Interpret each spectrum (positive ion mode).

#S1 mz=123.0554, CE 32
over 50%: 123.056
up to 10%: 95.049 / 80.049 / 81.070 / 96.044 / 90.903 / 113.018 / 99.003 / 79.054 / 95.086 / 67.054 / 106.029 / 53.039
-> The ion is C6H7N2O+. The spectrum may be mixed. Observed at 1.3 min.

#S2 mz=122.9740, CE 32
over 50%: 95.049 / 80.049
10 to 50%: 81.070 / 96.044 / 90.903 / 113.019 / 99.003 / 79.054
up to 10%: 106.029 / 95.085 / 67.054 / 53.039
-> Unknown. The spectrum may be mixed. Observed at 1.3 min.

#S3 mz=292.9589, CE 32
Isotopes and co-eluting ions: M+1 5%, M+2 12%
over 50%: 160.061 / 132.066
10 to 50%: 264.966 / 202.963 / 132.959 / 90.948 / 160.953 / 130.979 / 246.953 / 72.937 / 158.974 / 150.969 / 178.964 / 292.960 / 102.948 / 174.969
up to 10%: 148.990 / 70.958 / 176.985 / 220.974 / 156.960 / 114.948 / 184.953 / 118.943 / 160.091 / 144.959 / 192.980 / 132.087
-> Likely inorganic or metal-containing ion. Observed at 1.3 min.

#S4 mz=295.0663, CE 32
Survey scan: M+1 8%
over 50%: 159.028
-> Tentative composition C10H8N8NaO2+. A better scan would help confirm this. Observed at 1.3 min.
Peak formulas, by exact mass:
- 159.028: C5H4N4NaO+

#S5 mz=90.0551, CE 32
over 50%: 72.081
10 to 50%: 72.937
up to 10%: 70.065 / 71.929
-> Unassigned. The spectrum may be mixed. Observed at 1.3 min.

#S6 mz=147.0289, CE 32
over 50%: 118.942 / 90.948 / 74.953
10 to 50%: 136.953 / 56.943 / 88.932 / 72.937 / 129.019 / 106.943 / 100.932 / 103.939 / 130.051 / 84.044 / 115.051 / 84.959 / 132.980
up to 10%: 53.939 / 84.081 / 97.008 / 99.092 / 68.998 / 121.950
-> The ion is C5H7O5+. Much of the strong signal is not assigned to this ion. The spectrum may be mixed. Observed at 1.3 min.

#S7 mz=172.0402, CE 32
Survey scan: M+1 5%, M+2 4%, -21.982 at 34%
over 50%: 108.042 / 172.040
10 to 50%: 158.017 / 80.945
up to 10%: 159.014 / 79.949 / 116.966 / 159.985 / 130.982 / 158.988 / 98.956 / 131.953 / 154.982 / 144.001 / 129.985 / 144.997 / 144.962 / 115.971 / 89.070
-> [M+Na]+ of C5H11NO2S; best candidate, uncertain: Methionine, CSCCC(N)C(=O)O. Another ion of the same compound would help confirm this. Observed at 1.3 min.
Peak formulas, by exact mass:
- 172.040: C5H11NNaO2S+ precursor
- 108.042: C4H7NNaO+ (loss of CH4OS)

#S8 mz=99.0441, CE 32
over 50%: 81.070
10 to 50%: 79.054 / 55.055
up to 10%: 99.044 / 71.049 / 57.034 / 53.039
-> C5H7O2+; most likely C5H6O2 as [M+H]+. No structure assigned. Much of the strong signal is not assigned to this ion. The spectrum may be mixed. Observed at 1.3 min.

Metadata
Source: Homo sapiens
Mass spectrometer: Thermo Q Exactive HF-X Orbitrap
Run type: standard
Material: NIST SRM 1950 blood plasma
Run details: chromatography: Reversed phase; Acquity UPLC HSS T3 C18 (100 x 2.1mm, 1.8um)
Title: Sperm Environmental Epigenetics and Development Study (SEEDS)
